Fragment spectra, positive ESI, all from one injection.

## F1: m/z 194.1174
58.0656 20 C3H8N+ (loss of C8H8O2)
71.9522 18
107.0493 4 C7H7O+ (loss of C4H9NO)
111.9682 6
112.9785 9
130.9889 8
133.1010 1
135.0441 58 C8H7O2+ (loss of C3H9N)
147.1175 3
194.1177 100 C11H16NO2+ (precursor)
Annotation: C11H16NO2+; most likely C11H16NO2 as [M]+. No structure assigned. Retention 4.2 min.
Ranked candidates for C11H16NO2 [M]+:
  (4-carboxyphenyl)methyl-trimethylazanium, C[N+](C)(C)Cc1ccc(C(=O)O)cc1 (48%)
  (3-carboxyphenyl)methyl-trimethylazanium, C[N+](C)(C)Cc1cccc(C(=O)O)c1 (3%)
  something else (49%)

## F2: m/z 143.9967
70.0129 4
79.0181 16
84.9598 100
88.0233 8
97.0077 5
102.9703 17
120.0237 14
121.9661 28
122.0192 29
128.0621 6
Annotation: Reads as inorganic or metal-containing ion. Retention 4.2 min.

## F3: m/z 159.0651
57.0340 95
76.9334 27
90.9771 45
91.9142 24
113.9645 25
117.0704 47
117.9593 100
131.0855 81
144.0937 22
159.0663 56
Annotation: Tentative composition C7H11O4+. This scan alone may not settle the call. Retention 4.2 min.

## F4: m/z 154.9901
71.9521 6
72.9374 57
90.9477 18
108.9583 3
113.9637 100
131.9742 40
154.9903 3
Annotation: Reads as inorganic or metal-containing ion. Retention 4.2 min.

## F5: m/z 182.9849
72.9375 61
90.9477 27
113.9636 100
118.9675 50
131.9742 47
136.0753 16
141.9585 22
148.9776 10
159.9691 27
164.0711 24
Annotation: Reads as inorganic or metal-containing ion. Retention 4.2 min.

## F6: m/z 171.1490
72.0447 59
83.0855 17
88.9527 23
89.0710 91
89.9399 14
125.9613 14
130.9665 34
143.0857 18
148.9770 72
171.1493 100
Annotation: Tentatively 3-Cyclohexyl-1,1-dimethylurea, CN(C)C(=O)NC1CCCCC1 (C9H18N2O, [M+H]+). Retention 4.2 min.

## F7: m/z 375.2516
81.0702 22 C6H9+
93.0700 17 C7H9+
95.0856 45 C7H11+
107.0860 18 C8H11+
159.1175 16 C12H15+
321.2208 20 C23H29O+ (loss of 3 H2O)
339.2317 45 C23H31O2+ (loss of 2 H2O)
356.2664 100
357.2044 19
375.2560 69 C23H35O4+ (precursor)
Annotation: Composition C23H35O4+; not identified further. Retention 4.2 min.

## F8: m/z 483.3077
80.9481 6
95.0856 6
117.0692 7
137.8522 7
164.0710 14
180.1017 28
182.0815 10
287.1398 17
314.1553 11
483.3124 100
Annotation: Low-mass fragments fit 117.0692 C9H9+, 95.0856 C7H11+. No formula scored well. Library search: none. Retention 4.3 min.

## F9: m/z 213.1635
81.0701 10 C6H9+ (loss of C10H12)
88.0756 32
95.0854 7 C7H11+ (loss of C9H10)
133.1017 6 C10H13+ (loss of C6H8)
141.0007 7
143.0863 6 C11H11+ (loss of C5H10)
149.9404 10
157.1011 39 C12H13+ (loss of C4H8)
171.1164 12 C13H15+ (loss of C3H6)
213.1637 100 C16H21+ (precursor)
Annotation: Tentative composition C16H21+. Retention 4.3 min.

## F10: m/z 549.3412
227.1542 3
299.1750 39 C18H23N2O2+
300.1827 100 C18H24N2O2+•
301.1862 9
424.2596 7 C25H34N3O3+ (loss of C7H11NO)
425.2667 8
549.3419 20 C32H45N4O4+ (precursor)
Annotation: Tentative composition C32H45N4O4+. This scan alone may not settle the call. Retention 4.3 min.

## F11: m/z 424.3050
81.0703 17 C6H9+
91.9138 10
95.0860 18 C7H11+
145.1005 10 C11H13+
159.1173 13 C12H15+
299.1382 12
335.2374 13 C24H31O+ (loss of H11NO4)
353.2487 62 C24H33O2+ (loss of H9NO3)
371.2583 100 C24H35O3+ (loss of 2 H2O + NH3)
372.2635 11
Annotation: Likely 3-Dehydrocholic acid, CC(CCC(=O)O)C1CCC2C3C(O)CC4CC(=O)CCC4(C)C3CC(O)C12C or a close isomer (C24H38O5, [M+NH4]+). Class: Steroids and steroid derivatives. Retention 4.3 min.
Ranked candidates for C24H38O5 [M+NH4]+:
  3-Dehydrocholic acid, CC(CCC(=O)O)C1CCC2C3C(O)CC4CC(=O)CCC4(C)C3CC(O)C12C (37%)
  something else (63%)

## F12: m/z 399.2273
107.0493 26 C7H7O+
108.0810 18 C7H10N+
109.1014 6 C8H13+
119.0859 8 C9H11+
150.0915 7 C9H12NO+
159.1171 7 C12H15+
168.1020 100 C9H14NO2+
274.1438 16 C16H20NO3+ (loss of C7H11NO)
275.1747 13 C16H23N2O2+ (loss of C7H8O2)
293.1854 33 C16H25N2O3+ (loss of C7H6O)
Annotation: C23H31N2O4+; most likely C23H30N2O4 as [M+H]+. No structure assigned. Retention 4.3 min.

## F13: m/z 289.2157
90.9766 100
95.0856 40 C7H11+ (loss of C12H18O2)
133.1010 29 C10H13+ (loss of C9H16O2)
147.1168 39 C11H15+ (loss of C8H14O2)
159.1167 30 C12H15+ (loss of C7H14O2)
161.0598 51 C10H9O2+ (loss of C9H20)
189.1276 29 C13H17O+ (loss of C6H12O)
253.1949 29 C19H25+ (loss of 2 H2O)
271.2055 33 C19H27O+ (loss of H2O)
289.2157 73 C19H29O2+ (precursor)
Annotation: Composition C19H29O2+; not identified further. Retention 4.3 min.
Ranked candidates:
  Oxandrolone, CC12COC(=O)CC1CCC1C2CCC2(C)C1CCC2(C)O as [M+H-H2O]+ (11%)
  CC1CCC2C3CCC4CC(=O)OC(O)C4(C)C3CCC12C as [M+H-H2O]+ (6%)
  CC12CCC(=O)OC1CCC1C2CCC2(C)C1CCC2(C)O as [M+H-H2O]+ (3%)
  CC12CC(=O)C3C(CCC4CCCCC43C)C1CCC2=O as [M+H]+ (3%)
  something else (77%)

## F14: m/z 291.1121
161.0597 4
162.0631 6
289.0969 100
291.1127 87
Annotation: Tentative composition C18H15N2O2+. This scan alone may not settle the call. Retention 4.4 min.

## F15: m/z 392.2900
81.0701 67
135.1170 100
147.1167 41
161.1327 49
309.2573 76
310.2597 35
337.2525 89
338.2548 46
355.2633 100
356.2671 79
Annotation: Low-mass fragments fit 161.1327 C12H17+, 147.1167 C11H15+, 135.1170 C10H15+, 81.0701 C6H9+. Ranked ion formulas (unconfirmed): C22H38N3O3+ 0.18. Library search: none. Retention 4.4 min.

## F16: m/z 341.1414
99.0442 12 C5H7O2+
133.1017 6 C10H13+
199.1120 15 C14H15O+ (loss of C3H10O4S)
215.1438 13 C15H19O+ (loss of C2H6O4S)
227.0741 29 C11H15O3S+ (loss of C6H10O2)
243.1380 99 C16H19O2+ (loss of CH6O3S)
244.1424 8
261.1484 100 C16H21O3+ (loss of CH4O2S)
262.1519 9
341.1381 8 C17H25O5S+ (precursor)
Annotation: Tentative composition C17H25O5S+. Another ion of the same compound would help confirm this. Retention 4.4 min.

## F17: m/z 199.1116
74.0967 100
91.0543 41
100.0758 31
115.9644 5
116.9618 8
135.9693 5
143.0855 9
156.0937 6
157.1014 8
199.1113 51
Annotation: Composition C14H15O+; not identified further. This scan alone may not settle the call. Retention 4.4 min.

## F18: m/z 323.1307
81.0700 20 C6H9+
91.9120 23
148.0884 26 C10H12O+•
157.1005 22 C12H13+ (loss of C5H10O4S)
199.1118 72 C14H15O+ (loss of C3H8O3S)
199.1488 65 C15H19+ (loss of C2H4O4S)
211.1490 20 C16H19+ (loss of CH4O4S)
223.1476 19 C17H19+ (loss of H4O4S)
243.1378 100 C16H19O2+ (loss of CH4O2S)
305.2271 52
Annotation: Tentative composition C17H23O4S+. Retention 4.4 min.

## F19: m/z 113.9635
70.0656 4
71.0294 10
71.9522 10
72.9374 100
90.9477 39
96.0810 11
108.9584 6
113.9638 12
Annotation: Probably not a sample metabolite as such: iron adduct ion, FeC2H4NO+. Retention 4.5 min.

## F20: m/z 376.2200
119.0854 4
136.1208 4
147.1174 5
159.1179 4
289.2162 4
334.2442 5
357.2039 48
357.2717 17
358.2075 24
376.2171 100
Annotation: Low-mass fragments fit 147.1174 C11H15+, 119.0854 C9H11+. No formula scored well. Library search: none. Retention 4.5 min.

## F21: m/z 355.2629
93.0703 35 C7H9+
107.0860 34 C8H11+
119.0861 56 C9H11+
121.1017 35 C9H13+
135.1170 36 C10H15+
145.1017 63 C11H13+
159.1176 94 C12H15+ (loss of C12H20O2)
160.1210 68
338.2562 100
339.1959 54
Annotation: Tentative composition C24H35O2+. Retention 4.5 min.

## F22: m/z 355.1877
57.0704 21 C4H9+
270.0759 32
271.0788 13
280.0604 9
298.0706 34
299.0742 17
326.1386 12
337.1773 100 C20H26NaO3+ (loss of H2O)
338.1808 10
355.1885 93 C20H28NaO4+ (precursor)
Annotation: C20H28NaO4+; most likely C20H28O4 as [M+Na]+. No structure assigned. Retention 4.6 min.

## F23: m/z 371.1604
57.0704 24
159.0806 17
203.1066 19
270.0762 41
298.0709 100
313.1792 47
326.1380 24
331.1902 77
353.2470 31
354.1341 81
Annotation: Neutral losses: NH3 to 354.1341. Low-mass fragments fit 57.0704 C4H9+. No formula scored well. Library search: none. Retention 4.6 min.

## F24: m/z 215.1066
84.9598 4
91.0544 4
105.0700 100 C8H9+ (loss of C6H6O2)
106.0732 3
123.0444 4
137.0598 64 C8H9O2+ (loss of C6H6)
159.1173 3
172.0833 10
181.0874 7
215.1070 25 C14H15O2+ (precursor)
Annotation: [M+H]+ of C14H14O2; a weak lead is Dihydropinosylvin, Oc1cc(O)cc(CCc2ccccc2)c1 or something close to it. Class: Stilbenes. Retention 4.6 min.
Ranked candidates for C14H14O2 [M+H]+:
  Phenylethyl resorcinol, CC(c1ccccc1)c1ccc(O)cc1O (30%)
  Dihydropinosylvin, Oc1cc(O)cc(CCc2ccccc2)c1 (15%)
  2-(1-phenylethyl)benzene-1,3-diol, CC(c1ccccc1)c1c(O)cccc1O (5%)
  something else (50%)

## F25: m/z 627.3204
126.0911 14 C7H12NO+
150.0915 100 C9H12NO+
166.0686 22 C9H12NS+
168.0477 22 C8H10NOS+
168.1021 23 C9H14NO2+
210.0582 24 C10H12NO2S+
233.1650 13 C14H21N2O+
275.1754 72 C16H23N2O2+
293.1859 24 C16H25N2O3+
335.1419 19
Annotation: Tentative composition C33H47N4O6S+. Retention 4.6 min.

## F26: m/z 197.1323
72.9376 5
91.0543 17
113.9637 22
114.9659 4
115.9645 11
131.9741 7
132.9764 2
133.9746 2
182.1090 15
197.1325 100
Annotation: Tentative composition C15H17+. This scan alone may not settle the call. Retention 4.7 min.

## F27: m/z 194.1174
58.0656 17 C3H8N+ (loss of C8H8O2)
71.9522 21
111.9682 5
112.9784 8
129.9788 3
130.9888 10
133.1014 2
135.0441 59 C8H7O2+ (loss of C3H9N)
147.1175 3
194.1176 100 C11H16NO2+ (precursor)
Annotation: C11H16NO2+; most likely C11H16NO2 as [M]+. No structure assigned. Retention 4.7 min.
Ranked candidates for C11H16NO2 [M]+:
  (4-carboxyphenyl)methyl-trimethylazanium, C[N+](C)(C)Cc1ccc(C(=O)O)cc1 (48%)
  (3-carboxyphenyl)methyl-trimethylazanium, C[N+](C)(C)Cc1cccc(C(=O)O)c1 (3%)
  something else (49%)

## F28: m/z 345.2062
81.0700 8 C6H9+
95.0858 9 C7H11+
109.1011 8 C8H13+
133.1015 6 C10H13+
135.1170 6 C10H15+
165.0909 24 C10H13O2+ (loss of C11H16O2)
189.0914 18 C12H13O2+ (loss of C9H16O2)
203.1064 68 C13H15O2+ (loss of C8H14O2)
217.1226 10 C14H17O2+ (loss of C7H12O2)
345.2065 100 C21H29O4+ (precursor)
Annotation: C21H29O4+; most likely C21H28O4 as [M+H]+. No structure assigned. Retention 4.7 min.
Ranked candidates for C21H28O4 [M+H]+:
  CC(=CCCC1(C)C=Cc2c(C)c(O)c(C)c(C)c2O1)CCC(=O)O (in silico) (15%)
  something else (85%)

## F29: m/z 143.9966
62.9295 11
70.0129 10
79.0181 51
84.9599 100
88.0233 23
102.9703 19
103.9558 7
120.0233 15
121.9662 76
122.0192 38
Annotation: Reads as inorganic or metal-containing ion. This scan alone may not settle the call. Retention 4.7 min.

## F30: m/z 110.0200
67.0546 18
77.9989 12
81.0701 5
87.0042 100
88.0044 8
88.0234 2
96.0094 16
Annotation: No formula scored well. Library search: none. Retention 4.7 min.

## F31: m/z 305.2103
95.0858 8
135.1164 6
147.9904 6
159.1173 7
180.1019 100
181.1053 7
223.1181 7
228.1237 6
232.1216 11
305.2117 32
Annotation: Composition C19H29O3+; not identified further. This scan alone may not settle the call. Much of the strong signal is not assigned to this ion. Retention 4.7 min.

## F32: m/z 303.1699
91.9121 3
109.1012 5 C8H13+ (loss of C9H10N2O3)
124.0758 5 C7H10NO+ (loss of C10H13NO2)
147.1178 3 C11H15+ (loss of C6H8N2O3)
180.1021 20 C10H14NO2+ (loss of C7H9NO)
239.1790 3
243.1488 4 C15H19N2O+ (loss of C2H4O2)
303.1693 100 C17H23N2O3+ (precursor)
Annotation: C17H23N2O3+; most likely C17H22N2O3 as [M+H]+. No structure assigned. Retention 4.7 min.
Ranked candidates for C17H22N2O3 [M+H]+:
  CCC1=C(C)C(=O)NC1=Cc1[nH]c(C)c(CCC(=O)O)c1C (17%)
  CCC1=C(C)C(=O)NC1=Cc1[nH]c(C)c(CC(=O)OC)c1C (4%)
  C=CC1=C(C)C(Cc2[nH]cc(CCC(=O)OC)c2C)NC1=O (4%)
  something else (75%)

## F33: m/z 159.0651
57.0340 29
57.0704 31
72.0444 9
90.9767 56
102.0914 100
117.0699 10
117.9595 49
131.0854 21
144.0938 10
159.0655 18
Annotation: Tentative composition C7H11O4+. This spectrum alone may not be enough to confirm it. Retention 4.8 min.

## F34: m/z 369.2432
81.0700 13 C6H9+
95.0856 5 C7H11+
121.0647 6 C8H9O+
133.1011 4 C10H13+
157.1014 6 C12H13+
173.0963 12 C12H13O+ (loss of C12H20O2)
175.1120 12 C12H15O+ (loss of C12H18O2)
181.1228 5 C11H17O2+ (loss of C13H16O)
211.0936 5
369.2422 100 C24H33O3+ (precursor)
Annotation: Tentative composition C24H33O3+. This scan alone may not settle the call. Retention 4.8 min.

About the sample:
Sample origin: Rattus norvegicus
Acquired on: Q Exactive
Preparation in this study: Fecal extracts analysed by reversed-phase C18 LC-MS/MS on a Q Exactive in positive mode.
Material: feces
Setting: chronic disruption of rhythms
Treatment: control diet
Study: ONR Primary - Rat - fecal
Tags: ONR, Stool, metabolomics, sleep, GNPS
